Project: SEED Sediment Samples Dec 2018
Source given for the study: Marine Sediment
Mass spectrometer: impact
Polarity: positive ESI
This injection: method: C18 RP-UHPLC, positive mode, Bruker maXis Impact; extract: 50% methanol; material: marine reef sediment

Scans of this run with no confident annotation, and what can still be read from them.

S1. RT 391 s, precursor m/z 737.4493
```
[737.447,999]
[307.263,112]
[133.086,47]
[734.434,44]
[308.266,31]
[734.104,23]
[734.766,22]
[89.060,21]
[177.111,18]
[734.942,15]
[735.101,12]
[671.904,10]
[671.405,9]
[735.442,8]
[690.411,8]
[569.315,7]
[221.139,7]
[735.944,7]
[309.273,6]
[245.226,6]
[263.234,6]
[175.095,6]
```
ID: By mass alone: 133.086 C6H13O3+, 89.060 C4H9O2+. Formula: undetermined. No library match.

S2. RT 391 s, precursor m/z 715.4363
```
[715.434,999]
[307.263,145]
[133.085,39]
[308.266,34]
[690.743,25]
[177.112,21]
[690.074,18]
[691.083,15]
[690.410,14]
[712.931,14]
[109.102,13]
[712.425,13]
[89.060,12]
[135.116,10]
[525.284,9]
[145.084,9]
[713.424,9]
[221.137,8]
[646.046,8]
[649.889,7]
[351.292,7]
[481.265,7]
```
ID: By mass alone: 135.116 C10H15+, 133.085 C6H13O3+, 109.102 C8H13+, 89.060 C4H9O2+. Formula: undetermined. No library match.

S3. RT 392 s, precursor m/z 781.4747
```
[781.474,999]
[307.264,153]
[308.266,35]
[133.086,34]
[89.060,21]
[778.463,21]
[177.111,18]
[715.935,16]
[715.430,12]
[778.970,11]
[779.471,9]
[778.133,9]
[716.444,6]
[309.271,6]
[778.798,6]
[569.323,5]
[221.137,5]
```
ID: Best ion formula, uncertain: C42H69O13+. This scan alone may not settle the call.
Fragment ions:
- 89.060: C4H9O2+
- 133.086: C6H13O3+
- 307.264: C20H35O2+
Structure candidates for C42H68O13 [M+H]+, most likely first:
- Saikosaponin A, CC1OC(OC2CCC3(C)C(CCC4(C)C3C=CC35OCC6(CCC(C)(C)CC63)C(O)CC45C)C2(C)CO)C(O)C(OC2OC(CO)C(O)C(O)C2O)C1O, p=30%
- not listed, p=70%

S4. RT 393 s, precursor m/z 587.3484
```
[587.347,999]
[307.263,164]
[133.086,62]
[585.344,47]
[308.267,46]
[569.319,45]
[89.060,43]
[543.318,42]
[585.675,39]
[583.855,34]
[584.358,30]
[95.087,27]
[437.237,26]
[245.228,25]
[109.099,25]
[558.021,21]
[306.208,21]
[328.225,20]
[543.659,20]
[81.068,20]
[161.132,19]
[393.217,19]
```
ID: By mass alone: 133.086 C6H13O3+, 89.060 C4H9O2+. Formula: undetermined. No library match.

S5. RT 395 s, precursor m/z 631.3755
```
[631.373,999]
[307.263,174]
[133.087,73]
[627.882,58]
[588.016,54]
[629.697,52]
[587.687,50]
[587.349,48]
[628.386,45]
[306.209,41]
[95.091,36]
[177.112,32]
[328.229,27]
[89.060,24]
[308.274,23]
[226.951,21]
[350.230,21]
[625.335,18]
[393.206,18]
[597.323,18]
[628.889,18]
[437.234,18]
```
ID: By mass alone: 89.060 C4H9O2+. Formula: undetermined. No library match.

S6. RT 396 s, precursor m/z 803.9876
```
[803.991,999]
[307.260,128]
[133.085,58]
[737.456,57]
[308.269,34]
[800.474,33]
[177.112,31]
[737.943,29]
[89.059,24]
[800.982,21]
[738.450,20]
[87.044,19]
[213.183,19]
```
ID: By mass alone: 133.085 C6H13O3+, 89.059 C4H9O2+, 87.044 C4H7O2+. Formula: undetermined. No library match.

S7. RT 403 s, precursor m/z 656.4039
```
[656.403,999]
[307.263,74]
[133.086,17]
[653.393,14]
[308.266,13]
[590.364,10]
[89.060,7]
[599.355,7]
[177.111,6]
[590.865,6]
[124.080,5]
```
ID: By mass alone: 133.086 C6H13O3+, 89.060 C4H9O2+. Formula: undetermined. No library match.

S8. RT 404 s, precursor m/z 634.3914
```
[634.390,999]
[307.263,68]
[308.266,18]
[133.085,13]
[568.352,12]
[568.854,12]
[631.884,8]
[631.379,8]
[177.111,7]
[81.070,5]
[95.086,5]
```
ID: By mass alone: 95.086 C7H11+, 81.070 C6H9+. Formula: undetermined. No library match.

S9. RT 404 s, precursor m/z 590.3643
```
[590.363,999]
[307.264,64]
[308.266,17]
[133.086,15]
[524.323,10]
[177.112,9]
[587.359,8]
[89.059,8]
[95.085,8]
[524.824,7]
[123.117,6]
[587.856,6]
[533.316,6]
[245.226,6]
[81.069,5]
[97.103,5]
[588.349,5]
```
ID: By mass alone: 133.086 C6H13O3+, 89.059 C4H9O2+. Formula: undetermined. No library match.

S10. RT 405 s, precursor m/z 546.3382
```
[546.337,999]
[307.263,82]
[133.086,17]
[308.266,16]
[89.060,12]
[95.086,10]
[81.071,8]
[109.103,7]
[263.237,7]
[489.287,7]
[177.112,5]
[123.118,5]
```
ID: By mass alone: 133.086 C6H13O3+, 89.060 C4H9O2+. Formula: undetermined. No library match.

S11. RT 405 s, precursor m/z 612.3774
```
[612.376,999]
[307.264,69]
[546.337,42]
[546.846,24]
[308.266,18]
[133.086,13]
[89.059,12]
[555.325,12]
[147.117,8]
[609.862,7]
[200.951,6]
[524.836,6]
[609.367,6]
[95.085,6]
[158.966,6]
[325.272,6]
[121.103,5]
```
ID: By mass alone: 147.117 C11H15+, 133.086 C6H13O3+, 95.085 C7H11+, 89.059 C4H9O2+. Formula: undetermined. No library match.

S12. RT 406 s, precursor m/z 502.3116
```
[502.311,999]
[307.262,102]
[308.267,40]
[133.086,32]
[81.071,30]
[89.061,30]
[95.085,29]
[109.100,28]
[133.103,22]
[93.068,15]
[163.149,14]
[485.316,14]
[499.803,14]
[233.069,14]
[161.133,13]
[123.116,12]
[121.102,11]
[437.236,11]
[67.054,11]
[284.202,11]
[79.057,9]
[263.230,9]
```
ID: By mass alone: 161.133 C12H17+, 133.086 C6H13O3+, 123.116 C9H15+, 67.054 C5H7+. Formula: undetermined. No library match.

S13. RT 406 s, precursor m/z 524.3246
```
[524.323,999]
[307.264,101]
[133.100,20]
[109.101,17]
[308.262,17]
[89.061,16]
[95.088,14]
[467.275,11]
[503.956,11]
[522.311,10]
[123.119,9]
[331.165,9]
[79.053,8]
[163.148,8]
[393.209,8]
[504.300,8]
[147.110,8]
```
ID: By mass alone: 163.148 C12H19+, 109.101 C8H13+. Formula: undetermined. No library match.

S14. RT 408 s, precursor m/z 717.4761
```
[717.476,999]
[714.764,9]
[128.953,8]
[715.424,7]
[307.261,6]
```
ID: Best ion formula, uncertain: C44H66N2O4P+. This scan alone may not settle the call.

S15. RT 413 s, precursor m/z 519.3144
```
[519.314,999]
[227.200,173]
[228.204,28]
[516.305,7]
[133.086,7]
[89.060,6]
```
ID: Formula candidates: C30H47O5S+ 0.37. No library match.
